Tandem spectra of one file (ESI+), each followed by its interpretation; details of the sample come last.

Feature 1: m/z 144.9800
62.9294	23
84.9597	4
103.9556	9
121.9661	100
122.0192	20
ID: Reads as inorganic or metal-containing ion. Eluted at 7.1 min.

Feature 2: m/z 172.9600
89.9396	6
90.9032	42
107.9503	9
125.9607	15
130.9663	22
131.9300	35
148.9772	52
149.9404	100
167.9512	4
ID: Reads as inorganic or metal-containing ion. Eluted at 7.4 min.

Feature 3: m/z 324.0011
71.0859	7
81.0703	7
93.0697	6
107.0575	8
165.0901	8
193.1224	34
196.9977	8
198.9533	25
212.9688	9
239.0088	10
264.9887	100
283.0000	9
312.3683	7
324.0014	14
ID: By mass alone: 93.0697 C7H9+, 81.0703 C6H9+, 71.0859 C5H11+. Eluted at 7.2 min.

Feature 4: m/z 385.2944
55.0546	10	C4H7+
57.0339	6	C3H5O+
57.0703	16	C4H9+
61.0288	6	C2H5O2+
69.0338	84	C4H5O+
71.0494	6	C4H7O+
71.0857	7	C5H11+
73.0287	3
81.0335	44	C5H5O+
81.0698	6	C6H9+
83.0492	43	C5H7O+
83.0857	5	C6H11+
85.0283	5	C4H5O2+
85.1013	5	C6H13+
95.0854	14	C7H11+
99.0441	23	C5H7O2+
109.1012	4	C8H13+
111.0441	16	C6H7O2+
123.1168	3
129.0546	100	C6H9O3+
181.0968	5
385.2969	17	precursor
ID: [M+H-H2O]+ of C22H42O6; a weak lead is Span 40, CCCCCCCCCCCCCCCC(=O)OCC(O)C1OCC(O)C1O or something close to it. Eluted at 7.4 min.
Candidates, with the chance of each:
  Span 40, CCCCCCCCCCCCCCCC(=O)OCC(O)C1OCC(O)C1O as [M+H-H2O]+ 0.64
  CCCCCCCCCCCCCCCC(=O)OC1COC2C(O)COC12 as [M+H]+ 0.18
  other 0.18

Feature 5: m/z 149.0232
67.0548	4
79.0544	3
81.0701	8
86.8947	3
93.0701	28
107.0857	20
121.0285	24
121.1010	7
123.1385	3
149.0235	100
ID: The ion is C8H5O3+. Eluted at 7.4 min.

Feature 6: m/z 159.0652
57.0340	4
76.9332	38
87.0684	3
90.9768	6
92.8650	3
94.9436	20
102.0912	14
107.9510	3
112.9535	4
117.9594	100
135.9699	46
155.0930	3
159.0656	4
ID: Reads as inorganic or metal-containing ion. Eluted at 7.3 min.

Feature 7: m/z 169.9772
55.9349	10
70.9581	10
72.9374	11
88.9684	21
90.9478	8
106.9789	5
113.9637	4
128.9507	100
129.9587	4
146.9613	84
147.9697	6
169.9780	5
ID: Reads as inorganic or metal-containing ion. Eluted at 7.3 min.

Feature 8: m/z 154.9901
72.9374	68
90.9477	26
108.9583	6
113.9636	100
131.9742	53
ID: Reads as inorganic or metal-containing ion. Eluted at 7.2 min.

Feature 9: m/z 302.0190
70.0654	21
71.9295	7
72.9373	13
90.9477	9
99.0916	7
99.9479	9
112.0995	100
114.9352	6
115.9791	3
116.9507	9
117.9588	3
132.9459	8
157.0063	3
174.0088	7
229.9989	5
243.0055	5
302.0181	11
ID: By mass alone: 99.0916 C5H11N2+, 70.0654 C4H8N+. Eluted at 7.3 min.

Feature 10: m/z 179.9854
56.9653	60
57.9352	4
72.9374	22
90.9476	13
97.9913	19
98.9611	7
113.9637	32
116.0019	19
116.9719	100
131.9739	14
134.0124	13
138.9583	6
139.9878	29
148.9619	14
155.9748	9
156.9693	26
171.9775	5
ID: Reads as inorganic or metal-containing ion. Eluted at 7.3 min.

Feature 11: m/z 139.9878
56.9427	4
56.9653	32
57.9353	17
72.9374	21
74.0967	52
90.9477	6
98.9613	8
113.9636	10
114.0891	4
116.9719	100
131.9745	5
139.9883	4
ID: Reads as inorganic or metal-containing ion. Eluted at 7.3 min.

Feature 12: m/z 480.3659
52.0316	2
225.1586	3
292.2240	29	C16H31NNaO2+
480.3660	100	precursor
ID: Tentative composition C26H51NNaO5+. Eluted at 7.4 min.

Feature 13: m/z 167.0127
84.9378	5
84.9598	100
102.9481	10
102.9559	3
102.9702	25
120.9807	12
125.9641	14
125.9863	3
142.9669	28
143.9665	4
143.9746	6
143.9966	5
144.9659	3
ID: Reads as inorganic or metal-containing ion. Eluted at 7.1 min.

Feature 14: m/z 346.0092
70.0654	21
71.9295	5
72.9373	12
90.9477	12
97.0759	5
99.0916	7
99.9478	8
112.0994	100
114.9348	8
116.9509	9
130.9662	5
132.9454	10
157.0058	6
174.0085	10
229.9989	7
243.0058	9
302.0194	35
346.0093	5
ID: Likely iron adduct ion: FeC10H14N2O8+. Eluted at 7.1 min.

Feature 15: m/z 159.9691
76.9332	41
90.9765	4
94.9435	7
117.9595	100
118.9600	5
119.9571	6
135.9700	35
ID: Reads as inorganic or metal-containing ion. Eluted at 7.4 min.

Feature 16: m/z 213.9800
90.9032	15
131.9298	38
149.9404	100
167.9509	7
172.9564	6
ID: Reads as inorganic or metal-containing ion. Eluted at 7.4 min.

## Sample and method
Source: Homo sapiens
Mass spectrometer: Q Exactive
Clinical group: sleep deprivation
Time: Visit2
Material: blood plasma
Method: C18 positive mode Q Exactive
Sampling clock time: 17:20
Extract: methanol-water (4:1)
Data set: ONR Primary - Human-Plasma
Tags: GNPS, metabolomics, sleep, humans
Repository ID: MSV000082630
